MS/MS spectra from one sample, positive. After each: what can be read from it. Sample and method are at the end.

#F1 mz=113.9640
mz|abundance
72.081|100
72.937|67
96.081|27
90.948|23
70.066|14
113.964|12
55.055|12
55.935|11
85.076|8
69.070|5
Probably not a sample metabolite as such: iron adduct ion, FeC2H4NO+. This scan alone may not settle the call. tR 4 s.

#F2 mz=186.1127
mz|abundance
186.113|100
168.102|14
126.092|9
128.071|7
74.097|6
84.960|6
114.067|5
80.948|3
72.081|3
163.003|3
Ion formula probably C9H16NO3+. tR 18 s.
Peaks:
  72.081 = C4H10N+ (C5H6O3 lost)
  74.097 = C4H12N+ (C5H4O3 lost)
  126.092 = C7H12NO+ (C2H4O2 lost)
  128.071 = C6H10NO2+ (C3H6O lost)
  168.102 = C9H14NO2+ (H2O lost)
  186.113 = precursor

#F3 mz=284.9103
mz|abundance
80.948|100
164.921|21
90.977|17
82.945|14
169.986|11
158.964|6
Likely inorganic or metal-containing ion. tR 19 s.

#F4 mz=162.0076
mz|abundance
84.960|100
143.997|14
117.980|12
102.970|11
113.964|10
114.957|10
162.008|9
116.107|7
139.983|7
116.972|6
Likely inorganic or metal-containing ion. tR 9 s.

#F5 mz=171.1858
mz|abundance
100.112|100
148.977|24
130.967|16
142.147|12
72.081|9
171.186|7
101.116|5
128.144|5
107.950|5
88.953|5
C10H23N2+; most likely C10H22N2 as [M+H]+. No structure assigned. tR 4 s.
Possible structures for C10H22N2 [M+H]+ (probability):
  N,N,N',N'-tetraethylethene-1,2-diamine, CCN(C=CN(CC)CC)CC: 0.17
  none of these: 0.83
Peaks:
  72.081 = C4H10N+ (C6H13N lost)
  100.112 = C6H14N+ (C4H9N lost)
  128.144 = C8H18N+ (C2H5N lost)
  171.186 = precursor

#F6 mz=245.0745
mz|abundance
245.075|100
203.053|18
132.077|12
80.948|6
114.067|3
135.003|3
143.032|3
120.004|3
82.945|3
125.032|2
Ion formula probably C7H14N2NaO6+. tR 16 s.

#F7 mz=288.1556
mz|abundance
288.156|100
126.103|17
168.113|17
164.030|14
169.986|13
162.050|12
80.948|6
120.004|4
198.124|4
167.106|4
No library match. Formula: undetermined. Mass differences fit C6H10O5 to 126.103. Small ions: 168.113 C8H14N3O+, 126.103 C6H12N3+. tR 15 s.

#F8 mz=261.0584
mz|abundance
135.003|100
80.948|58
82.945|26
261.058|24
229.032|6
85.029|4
Ion formula probably C8H14NaO8+. Some main peaks are unassigned, so the spectrum may be mixed. tR 21 s.

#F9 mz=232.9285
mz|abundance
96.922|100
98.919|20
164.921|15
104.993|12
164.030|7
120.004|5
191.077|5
Likely inorganic or metal-containing ion. This scan alone may not settle the call. tR 13 s.

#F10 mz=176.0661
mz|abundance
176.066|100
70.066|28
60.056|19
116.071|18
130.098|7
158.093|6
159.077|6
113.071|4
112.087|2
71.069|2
Ion formula probably C5H10N3O4+. May be an in-source fragment. tR 22 s.
Peaks:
  70.066 = C4H8N+ (CH2N2O4 lost)
  176.066 = precursor

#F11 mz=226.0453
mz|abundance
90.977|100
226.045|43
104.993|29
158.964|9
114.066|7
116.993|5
Likely inorganic or metal-containing ion. tR 22 s.

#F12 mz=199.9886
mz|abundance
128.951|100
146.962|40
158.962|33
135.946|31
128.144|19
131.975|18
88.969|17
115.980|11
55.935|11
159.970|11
Likely inorganic or metal-containing ion. tR 6 s.

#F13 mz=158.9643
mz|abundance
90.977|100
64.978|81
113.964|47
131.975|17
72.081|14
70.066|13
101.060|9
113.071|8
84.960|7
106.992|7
Likely inorganic or metal-containing ion. This scan alone may not settle the call. tR 19 s.

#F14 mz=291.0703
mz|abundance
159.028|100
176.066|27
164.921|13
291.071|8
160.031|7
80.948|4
Likely Inosine, O=c1nc[nH]c2c1ncn2C1OC(CO)C(O)C1O (C10H12N4O5, [M+Na]+). tR 23 s.
Possible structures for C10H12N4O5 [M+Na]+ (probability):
  Inosine, O=c1nc[nH]c2c1ncn2C1OC(CO)C(O)C1O: 0.83
  Allopurinol riboside, OCC1OC(n2ncc3c(O)ncnc32)C(O)C1O: 0.03
  none of these: 0.14
Peaks:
  159.028 = C5H4N4NaO+ (C5H8O4 lost)
  176.066 = C5H10N3O4+ (C5H2NNaO lost)
  291.071 = precursor

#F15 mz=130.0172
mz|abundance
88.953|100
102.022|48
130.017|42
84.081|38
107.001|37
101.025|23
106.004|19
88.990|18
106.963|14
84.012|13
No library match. Formula: undetermined. Mass differences fit CO to 102.022, CH2O2 to 84.012. tR 12 s.

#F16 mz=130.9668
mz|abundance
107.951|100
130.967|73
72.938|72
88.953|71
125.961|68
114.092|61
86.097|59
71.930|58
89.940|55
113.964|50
Probably not a sample metabolite as such: iron adduct ion, FeC2H5NO2+. tR 5 s.

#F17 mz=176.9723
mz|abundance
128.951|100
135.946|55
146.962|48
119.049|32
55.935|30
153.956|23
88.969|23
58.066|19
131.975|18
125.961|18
Likely inorganic or metal-containing ion. tR 5 s.

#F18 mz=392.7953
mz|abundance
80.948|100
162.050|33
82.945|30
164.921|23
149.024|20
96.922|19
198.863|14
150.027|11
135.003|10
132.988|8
Likely inorganic or metal-containing ion. tR 19 s.

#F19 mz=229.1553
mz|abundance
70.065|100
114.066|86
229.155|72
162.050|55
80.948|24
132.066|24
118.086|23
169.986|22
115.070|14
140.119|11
Ion formula probably C11H21N2O3+. This scan alone may not settle the call. tR 17 s.

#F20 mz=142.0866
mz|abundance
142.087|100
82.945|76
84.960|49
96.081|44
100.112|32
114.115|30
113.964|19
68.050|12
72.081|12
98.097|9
C7H12NO2+; most likely C7H11NO2 as [M+H]+. No structure assigned. Some main peaks are unassigned, so the spectrum may be mixed. tR 17 s.

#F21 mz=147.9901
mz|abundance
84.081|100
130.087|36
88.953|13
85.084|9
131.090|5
Likely inorganic or metal-containing ion. This scan alone may not settle the call. tR 13 s.

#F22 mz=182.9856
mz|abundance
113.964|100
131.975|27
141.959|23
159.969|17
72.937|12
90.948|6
Likely inorganic or metal-containing ion. tR 4 s.

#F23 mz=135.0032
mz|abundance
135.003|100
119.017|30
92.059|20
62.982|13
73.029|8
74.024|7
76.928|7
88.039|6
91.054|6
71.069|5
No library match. Formula: undetermined. tR 17 s.

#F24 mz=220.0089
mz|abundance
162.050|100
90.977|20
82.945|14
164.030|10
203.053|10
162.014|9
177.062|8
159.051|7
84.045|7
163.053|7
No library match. Formula: undetermined. tR 19 s.

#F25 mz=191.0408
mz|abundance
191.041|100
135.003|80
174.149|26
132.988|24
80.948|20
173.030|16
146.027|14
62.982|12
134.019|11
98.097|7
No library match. Formula: undetermined. Mass differences fit H2O to 173.030. tR 19 s.

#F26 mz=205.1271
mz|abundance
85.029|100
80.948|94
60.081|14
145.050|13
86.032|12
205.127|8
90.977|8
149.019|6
Composition C9H18NO4+; not identified further. The selected precursor is its M+1 isotope peak. tR 21 s.

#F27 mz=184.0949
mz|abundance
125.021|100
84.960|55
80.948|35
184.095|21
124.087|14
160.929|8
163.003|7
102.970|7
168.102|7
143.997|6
Ion formula probably C7H15NNaO3+. This scan alone may not settle the call. tR 14 s.

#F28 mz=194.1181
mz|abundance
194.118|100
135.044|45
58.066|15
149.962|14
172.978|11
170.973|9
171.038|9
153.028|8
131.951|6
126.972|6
Composition C11H16NO2+; not identified further. This scan alone may not settle the call. tR 2 s.

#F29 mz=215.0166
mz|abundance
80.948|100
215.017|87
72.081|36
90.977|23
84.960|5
Likely inorganic or metal-containing ion. tR 20 s.

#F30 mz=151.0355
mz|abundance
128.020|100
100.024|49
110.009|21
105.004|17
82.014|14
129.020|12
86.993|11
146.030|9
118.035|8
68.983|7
Probably not a sample metabolite as such: magnesium adduct ion, MgC5H7N2O2+. tR 4 s.

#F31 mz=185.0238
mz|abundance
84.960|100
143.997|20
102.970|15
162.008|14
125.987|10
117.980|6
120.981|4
Probably not a sample metabolite as such: calcium adduct ion, CaC5H9N2O3+. tR 13 s.

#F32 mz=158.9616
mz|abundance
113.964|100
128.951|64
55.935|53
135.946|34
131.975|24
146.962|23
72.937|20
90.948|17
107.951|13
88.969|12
Likely inorganic or metal-containing ion. tR 3 s.

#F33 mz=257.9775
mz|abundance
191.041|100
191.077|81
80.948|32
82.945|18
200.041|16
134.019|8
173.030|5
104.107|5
Likely inorganic or metal-containing ion. This scan alone may not settle the call. tR 14 s.

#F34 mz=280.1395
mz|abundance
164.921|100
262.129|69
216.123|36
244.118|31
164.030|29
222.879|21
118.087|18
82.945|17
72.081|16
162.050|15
C11H22NO7+; most likely C11H21NO7 as [M+H]+. No structure assigned. Some main peaks are unassigned, so the spectrum may be mixed. tR 18 s.

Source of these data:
Species: Homo sapiens
Mass spectrometer: Q Exactive
Study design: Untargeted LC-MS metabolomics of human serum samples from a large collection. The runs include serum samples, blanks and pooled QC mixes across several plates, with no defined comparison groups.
Run details: material: serum
Data set: U19 T1000 Serum Untargeted Metabolomics
Repository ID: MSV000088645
